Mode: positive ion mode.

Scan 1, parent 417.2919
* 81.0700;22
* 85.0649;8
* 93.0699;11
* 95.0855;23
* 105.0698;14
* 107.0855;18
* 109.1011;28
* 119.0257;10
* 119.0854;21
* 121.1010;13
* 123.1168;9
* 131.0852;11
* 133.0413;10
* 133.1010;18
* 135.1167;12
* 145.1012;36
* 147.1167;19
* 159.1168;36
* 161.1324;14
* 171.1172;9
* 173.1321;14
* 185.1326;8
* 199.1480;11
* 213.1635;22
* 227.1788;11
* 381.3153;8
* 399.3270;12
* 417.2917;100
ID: Losses from the precursor: HCl to 381.3153. Fragments with one fitting formula: 173.1321 C13H17+, 171.1172 C13H15+, 161.1324 C12H17+, 159.1168 C12H15+, 147.1167 C11H15+, 145.1012 C11H13+, 135.1167 C10H15+, 133.1010 C10H13+, 131.0852 C10H11+, 123.1168 C9H15+, 121.1010 C9H13+, 119.0854 C9H11+, 109.1011 C8H13+, 107.0855 C8H11+, 105.0698 C8H9+, 95.0855 C7H11+, 93.0699 C7H9+, 85.0649 C5H9O+, 81.0700 C6H9+. Candidate ion formulas, none certain: C27H42ClO+, score 0.24. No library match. RT = 6.1 min

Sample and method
Source given for the study: environmental samples
Mass spectrometer: Q Exactive
Sample: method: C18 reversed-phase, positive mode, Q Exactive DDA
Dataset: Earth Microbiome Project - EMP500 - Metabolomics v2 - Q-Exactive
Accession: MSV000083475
